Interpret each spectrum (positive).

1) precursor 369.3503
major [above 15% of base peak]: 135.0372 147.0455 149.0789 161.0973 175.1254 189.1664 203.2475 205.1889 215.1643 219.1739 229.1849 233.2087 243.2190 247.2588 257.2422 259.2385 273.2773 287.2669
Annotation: Tentative composition C27H45+. A better scan would help confirm this. Some main peaks are unassigned, so the spectrum may be mixed. Retention time: 1679 s.

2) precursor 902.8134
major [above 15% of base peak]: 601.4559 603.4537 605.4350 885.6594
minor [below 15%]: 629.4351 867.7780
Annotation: Tentative composition C57H108NO6+. A better scan would help confirm this. Some main peaks are unassigned, so the spectrum may be mixed. Retention time: 1688 s.

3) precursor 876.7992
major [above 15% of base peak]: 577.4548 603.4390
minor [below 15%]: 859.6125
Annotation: Tentative composition C55H106NO6+. Some main peaks are unassigned, so the spectrum may be mixed. Retention time: 1679 s.

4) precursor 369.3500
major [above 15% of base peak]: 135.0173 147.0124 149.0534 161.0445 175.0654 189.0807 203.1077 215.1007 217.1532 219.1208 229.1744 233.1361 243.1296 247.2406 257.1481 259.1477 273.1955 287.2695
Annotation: The ion is C27H45+. A better scan would help confirm this. Some main peaks are unassigned, so the spectrum may be mixed. Retention time: 1688 s.

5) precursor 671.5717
major [above 15% of base peak]: 303.2293 [C18H32NaO2+] 369.3517 [C27H45+] 671.5743 [precursor]
minor [below 15%]: 135.1169 147.1169 [C11H15+] 161.1325 [C12H17+] 304.2330
Annotation: Tentatively the lipid CE 18:2 (C45H76O2, [M+Na]+). Confidence 0.58. Retention time: 1694 s.

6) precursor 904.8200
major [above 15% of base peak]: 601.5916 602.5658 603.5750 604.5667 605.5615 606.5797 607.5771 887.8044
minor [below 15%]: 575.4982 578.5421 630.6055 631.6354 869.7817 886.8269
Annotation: The ion is C57H108NO6+. The selected precursor is its M+2 isotope peak. Retention time: 1690 s.

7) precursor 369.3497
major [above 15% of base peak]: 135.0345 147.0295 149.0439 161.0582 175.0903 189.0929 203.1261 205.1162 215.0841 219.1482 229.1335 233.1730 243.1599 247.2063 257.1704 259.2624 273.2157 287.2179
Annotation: The ion is C27H45+. A better scan would help confirm this. Some main peaks are unassigned, so the spectrum may be mixed. Retention time: 1662 s.

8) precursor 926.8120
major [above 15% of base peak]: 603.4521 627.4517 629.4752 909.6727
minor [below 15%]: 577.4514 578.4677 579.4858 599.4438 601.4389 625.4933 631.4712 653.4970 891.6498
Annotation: Tentative composition C59H108NO6+. A better scan would help confirm this. Some main peaks are unassigned, so the spectrum may be mixed. Retention time: 1664 s.

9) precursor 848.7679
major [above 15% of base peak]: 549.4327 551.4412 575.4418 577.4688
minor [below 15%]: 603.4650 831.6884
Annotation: The ion is C53H102NO6+. A better scan would help confirm this. Some main peaks are unassigned, so the spectrum may be mixed. Retention time: 1670 s.

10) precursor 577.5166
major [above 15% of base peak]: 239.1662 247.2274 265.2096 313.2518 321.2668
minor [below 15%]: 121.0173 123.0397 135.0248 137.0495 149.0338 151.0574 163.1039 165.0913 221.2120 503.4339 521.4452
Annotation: The ion is C37H69O4+. A better scan would help confirm this. Retention time: 1681 s.

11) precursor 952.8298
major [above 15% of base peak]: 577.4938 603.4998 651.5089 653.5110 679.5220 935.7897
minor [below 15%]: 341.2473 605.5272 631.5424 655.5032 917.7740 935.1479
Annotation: The ion is C61H110NO6+. Retention time: 1673 s.

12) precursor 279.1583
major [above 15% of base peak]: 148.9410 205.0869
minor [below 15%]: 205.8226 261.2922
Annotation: The ion is C16H23O4+. A better scan would help confirm this. Retention time: 1677 s.

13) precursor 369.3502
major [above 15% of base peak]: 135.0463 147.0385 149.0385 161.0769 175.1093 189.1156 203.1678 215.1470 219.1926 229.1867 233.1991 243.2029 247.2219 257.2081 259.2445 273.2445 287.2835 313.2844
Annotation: The ion is C27H45+. A better scan would help confirm this. Some main peaks are unassigned, so the spectrum may be mixed. Retention time: 1670 s.

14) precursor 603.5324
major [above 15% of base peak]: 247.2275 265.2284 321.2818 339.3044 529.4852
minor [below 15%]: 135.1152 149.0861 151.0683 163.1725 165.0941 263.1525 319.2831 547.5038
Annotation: The ion is C39H71O4+. A better scan would help confirm this. Some main peaks are unassigned, so the spectrum may be mixed. Retention time: 1684 s.

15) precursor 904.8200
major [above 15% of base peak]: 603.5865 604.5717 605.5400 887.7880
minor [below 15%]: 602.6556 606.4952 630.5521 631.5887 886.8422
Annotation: Tentative composition C57H108NO6+. The selected precursor is its M+2 isotope peak. Retention time: 1682 s.

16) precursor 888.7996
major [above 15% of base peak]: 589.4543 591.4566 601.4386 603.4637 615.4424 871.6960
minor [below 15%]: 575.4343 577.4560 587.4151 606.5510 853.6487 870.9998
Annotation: Tentative composition C56H106NO6+. A better scan would help confirm this. Some main peaks are unassigned, so the spectrum may be mixed. Retention time: 1678 s.

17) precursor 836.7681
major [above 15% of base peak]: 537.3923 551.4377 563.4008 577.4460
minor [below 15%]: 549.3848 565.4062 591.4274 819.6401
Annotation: The ion is C52H102NO6+. A better scan would help confirm this. Some main peaks are unassigned, so the spectrum may be mixed. Retention time: 1670 s.

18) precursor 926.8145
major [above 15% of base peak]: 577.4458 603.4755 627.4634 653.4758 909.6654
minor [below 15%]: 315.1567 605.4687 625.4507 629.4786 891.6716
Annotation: The ion is C59H108NO6+. A better scan would help confirm this. Some main peaks are unassigned, so the spectrum may be mixed. Retention time: 1672 s.

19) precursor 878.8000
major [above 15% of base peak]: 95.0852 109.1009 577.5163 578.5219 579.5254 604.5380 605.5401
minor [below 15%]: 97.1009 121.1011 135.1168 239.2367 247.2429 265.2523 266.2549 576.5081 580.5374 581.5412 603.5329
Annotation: Low-mass fragments fit 135.1168 C10H15+, 121.1011 C9H13+, 109.1009 C8H13+, 97.1009 C7H13+, 95.0852 C7H11+. Retention time: 1688 s.

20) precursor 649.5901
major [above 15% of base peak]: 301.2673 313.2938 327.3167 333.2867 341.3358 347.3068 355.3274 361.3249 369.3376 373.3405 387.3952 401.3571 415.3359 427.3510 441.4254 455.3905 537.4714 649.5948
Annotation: Tentative composition C45H77O2+. A better scan would help confirm this. Some main peaks are unassigned, so the spectrum may be mixed. Retention time: 1701 s.

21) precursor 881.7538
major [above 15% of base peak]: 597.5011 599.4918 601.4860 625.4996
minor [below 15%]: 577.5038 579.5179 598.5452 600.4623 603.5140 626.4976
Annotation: The ion is C55H102NaO6+. A better scan would help confirm this. Some main peaks are unassigned, so the spectrum may be mixed. Retention time: 1692 s.

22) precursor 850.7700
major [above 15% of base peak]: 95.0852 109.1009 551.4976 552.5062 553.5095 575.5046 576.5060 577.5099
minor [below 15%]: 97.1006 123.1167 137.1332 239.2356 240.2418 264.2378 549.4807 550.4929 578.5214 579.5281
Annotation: Tentative composition C53H102NO6+. The selected precursor is its M+2 isotope peak. Retention time: 1664 s.

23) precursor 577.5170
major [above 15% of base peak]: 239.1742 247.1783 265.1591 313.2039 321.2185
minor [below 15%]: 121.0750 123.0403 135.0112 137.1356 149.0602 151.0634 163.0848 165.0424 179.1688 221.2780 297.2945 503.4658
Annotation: Tentative composition C37H69O4+. A better scan would help confirm this. Retention time: 1690 s.

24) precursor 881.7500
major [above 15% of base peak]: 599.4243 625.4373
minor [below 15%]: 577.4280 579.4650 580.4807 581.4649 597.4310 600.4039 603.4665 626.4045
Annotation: Tentative composition C55H102NaO6+. A better scan would help confirm this. Retention time: 1684 s.

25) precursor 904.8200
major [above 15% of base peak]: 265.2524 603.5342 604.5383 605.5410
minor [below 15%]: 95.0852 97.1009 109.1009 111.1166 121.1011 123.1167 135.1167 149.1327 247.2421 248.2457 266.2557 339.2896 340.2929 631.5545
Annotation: Tentative composition C57H108NO6+. The selected precursor is its M+2 isotope peak. Retention time: 1682 s.

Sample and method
Source: Homo sapiens
Instrument: LTQ Velos ETD
Sample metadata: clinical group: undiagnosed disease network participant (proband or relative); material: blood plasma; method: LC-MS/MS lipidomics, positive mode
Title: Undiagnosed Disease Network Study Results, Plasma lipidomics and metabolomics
